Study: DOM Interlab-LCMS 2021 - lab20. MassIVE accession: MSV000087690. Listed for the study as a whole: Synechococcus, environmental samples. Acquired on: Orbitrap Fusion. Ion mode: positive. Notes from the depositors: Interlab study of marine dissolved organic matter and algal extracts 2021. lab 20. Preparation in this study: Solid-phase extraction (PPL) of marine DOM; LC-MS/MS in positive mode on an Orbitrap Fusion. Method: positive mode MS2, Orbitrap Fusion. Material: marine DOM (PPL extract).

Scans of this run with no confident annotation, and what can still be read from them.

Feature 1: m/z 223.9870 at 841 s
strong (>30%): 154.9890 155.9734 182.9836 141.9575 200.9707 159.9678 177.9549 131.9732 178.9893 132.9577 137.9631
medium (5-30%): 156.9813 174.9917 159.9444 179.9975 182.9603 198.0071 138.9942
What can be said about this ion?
Reads as inorganic or metal-containing ion. (p = 0.80)

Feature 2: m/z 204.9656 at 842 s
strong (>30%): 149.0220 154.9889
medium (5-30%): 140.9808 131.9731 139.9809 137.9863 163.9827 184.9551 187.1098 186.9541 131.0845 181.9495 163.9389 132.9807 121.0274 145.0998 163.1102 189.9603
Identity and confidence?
Reads as inorganic or metal-containing ion. A better scan would help confirm this. (p = 0.78)

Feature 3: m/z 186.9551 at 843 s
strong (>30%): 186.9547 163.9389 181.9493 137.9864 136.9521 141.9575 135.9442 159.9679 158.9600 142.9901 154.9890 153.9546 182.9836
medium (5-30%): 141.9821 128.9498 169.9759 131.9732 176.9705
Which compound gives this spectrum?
Reads as inorganic or metal-containing ion. (p = 0.80)

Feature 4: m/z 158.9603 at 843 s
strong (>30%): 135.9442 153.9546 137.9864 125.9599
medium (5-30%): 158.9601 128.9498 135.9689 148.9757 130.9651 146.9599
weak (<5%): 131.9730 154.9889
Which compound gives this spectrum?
Reads as inorganic or metal-containing ion. (p = 0.80)

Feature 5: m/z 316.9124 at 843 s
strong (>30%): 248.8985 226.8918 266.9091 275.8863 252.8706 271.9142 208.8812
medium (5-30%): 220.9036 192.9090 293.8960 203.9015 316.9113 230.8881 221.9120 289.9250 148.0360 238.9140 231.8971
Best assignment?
Reads as inorganic or metal-containing ion. (p = 0.80)

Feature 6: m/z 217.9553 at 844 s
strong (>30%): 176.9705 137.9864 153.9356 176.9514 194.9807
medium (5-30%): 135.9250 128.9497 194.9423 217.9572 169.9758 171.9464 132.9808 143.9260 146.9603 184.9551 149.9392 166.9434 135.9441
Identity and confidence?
Reads as inorganic or metal-containing ion. (p = 0.80)

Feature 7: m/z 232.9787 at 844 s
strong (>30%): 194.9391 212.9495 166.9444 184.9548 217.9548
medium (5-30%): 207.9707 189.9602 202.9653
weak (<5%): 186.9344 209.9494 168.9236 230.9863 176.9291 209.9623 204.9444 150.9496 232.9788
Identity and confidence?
Reads as inorganic or metal-containing ion. (p = 0.80)

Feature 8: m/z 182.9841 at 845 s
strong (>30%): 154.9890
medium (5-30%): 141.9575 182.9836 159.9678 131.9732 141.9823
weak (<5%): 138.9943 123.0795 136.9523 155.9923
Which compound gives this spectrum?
Reads as inorganic or metal-containing ion. (p = 0.80)

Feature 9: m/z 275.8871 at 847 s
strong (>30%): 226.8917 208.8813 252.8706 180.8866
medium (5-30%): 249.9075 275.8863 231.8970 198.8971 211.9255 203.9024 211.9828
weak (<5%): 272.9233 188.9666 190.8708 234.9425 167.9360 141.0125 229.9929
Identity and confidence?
Reads as inorganic or metal-containing ion. (p = 0.80)

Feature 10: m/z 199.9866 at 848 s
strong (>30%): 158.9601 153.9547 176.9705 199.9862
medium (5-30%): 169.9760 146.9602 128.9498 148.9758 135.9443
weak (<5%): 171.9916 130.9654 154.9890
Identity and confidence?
Reads as inorganic or metal-containing ion. (p = 0.80)

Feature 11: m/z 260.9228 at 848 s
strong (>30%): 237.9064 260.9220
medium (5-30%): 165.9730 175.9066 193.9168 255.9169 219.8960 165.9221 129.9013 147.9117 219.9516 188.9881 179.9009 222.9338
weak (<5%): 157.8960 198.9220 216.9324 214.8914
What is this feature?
Reads as inorganic or metal-containing ion. (p = 0.80)

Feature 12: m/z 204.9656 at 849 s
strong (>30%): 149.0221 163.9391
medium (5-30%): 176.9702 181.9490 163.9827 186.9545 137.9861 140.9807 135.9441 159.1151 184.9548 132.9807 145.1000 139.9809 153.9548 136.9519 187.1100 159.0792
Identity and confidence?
Reads as inorganic or metal-containing ion. (p = 0.80)

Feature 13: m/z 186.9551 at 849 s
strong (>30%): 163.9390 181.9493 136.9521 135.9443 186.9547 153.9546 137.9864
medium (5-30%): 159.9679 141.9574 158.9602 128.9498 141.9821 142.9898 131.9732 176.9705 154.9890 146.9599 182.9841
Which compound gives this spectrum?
Reads as inorganic or metal-containing ion. (p = 0.80)

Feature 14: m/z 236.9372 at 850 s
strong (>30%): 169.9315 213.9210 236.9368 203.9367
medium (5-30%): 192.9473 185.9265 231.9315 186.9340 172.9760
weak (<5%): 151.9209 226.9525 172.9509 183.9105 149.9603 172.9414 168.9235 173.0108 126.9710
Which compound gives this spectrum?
Reads as inorganic or metal-containing ion. (p = 0.80)

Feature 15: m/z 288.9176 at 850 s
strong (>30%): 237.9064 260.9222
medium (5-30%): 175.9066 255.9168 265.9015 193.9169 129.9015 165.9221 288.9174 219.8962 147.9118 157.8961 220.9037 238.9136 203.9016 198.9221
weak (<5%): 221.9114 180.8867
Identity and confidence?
Reads as inorganic or metal-containing ion. (p = 0.80)

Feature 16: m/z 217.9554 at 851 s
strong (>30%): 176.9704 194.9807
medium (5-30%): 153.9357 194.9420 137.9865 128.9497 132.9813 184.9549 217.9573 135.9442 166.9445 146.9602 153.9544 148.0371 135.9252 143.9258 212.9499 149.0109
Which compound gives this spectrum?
Reads as inorganic or metal-containing ion. (p = 0.80)

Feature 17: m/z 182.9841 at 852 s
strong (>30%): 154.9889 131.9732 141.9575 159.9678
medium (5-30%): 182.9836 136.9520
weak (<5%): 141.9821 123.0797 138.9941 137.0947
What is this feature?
Reads as inorganic or metal-containing ion. (p = 0.80)

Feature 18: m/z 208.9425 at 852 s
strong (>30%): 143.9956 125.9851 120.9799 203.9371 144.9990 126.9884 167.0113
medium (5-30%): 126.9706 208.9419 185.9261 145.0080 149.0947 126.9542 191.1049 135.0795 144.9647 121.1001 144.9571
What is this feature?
Not annotated.

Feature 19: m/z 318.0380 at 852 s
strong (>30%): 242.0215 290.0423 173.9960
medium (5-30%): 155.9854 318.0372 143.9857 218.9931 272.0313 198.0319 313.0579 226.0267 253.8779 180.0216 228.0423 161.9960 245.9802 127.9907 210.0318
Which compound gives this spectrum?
Probably not a sample metabolite as such: iron adduct ion, FeC11H18O7+. (p = 0.90)

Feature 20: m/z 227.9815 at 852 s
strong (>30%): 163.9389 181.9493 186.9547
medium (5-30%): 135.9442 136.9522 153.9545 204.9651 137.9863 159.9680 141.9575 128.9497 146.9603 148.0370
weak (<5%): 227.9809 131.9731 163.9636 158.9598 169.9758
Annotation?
Reads as inorganic or metal-containing ion. (p = 0.80)

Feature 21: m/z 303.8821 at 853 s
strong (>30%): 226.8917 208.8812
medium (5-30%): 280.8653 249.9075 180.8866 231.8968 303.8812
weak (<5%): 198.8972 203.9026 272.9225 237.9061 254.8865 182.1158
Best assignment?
Reads as inorganic or metal-containing ion. (p = 0.80)

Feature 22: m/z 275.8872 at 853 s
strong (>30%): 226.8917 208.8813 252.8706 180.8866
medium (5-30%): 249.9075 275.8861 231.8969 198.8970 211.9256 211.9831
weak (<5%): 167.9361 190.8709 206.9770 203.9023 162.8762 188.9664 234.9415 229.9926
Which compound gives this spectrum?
Reads as inorganic or metal-containing ion. (p = 0.80)

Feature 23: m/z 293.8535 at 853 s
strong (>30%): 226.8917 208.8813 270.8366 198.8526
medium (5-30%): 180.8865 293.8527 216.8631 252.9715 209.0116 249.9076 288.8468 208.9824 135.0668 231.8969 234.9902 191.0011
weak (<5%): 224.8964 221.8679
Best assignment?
Reads as inorganic or metal-containing ion. (p = 0.80)

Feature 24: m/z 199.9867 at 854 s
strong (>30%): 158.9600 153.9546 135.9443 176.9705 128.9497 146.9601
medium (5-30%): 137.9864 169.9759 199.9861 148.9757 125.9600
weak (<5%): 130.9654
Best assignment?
Reads as inorganic or metal-containing ion. (p = 0.80)

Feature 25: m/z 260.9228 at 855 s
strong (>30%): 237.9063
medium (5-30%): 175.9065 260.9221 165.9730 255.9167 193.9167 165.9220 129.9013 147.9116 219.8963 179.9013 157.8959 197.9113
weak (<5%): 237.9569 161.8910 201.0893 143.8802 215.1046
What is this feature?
Reads as inorganic or metal-containing ion. (p = 0.80)
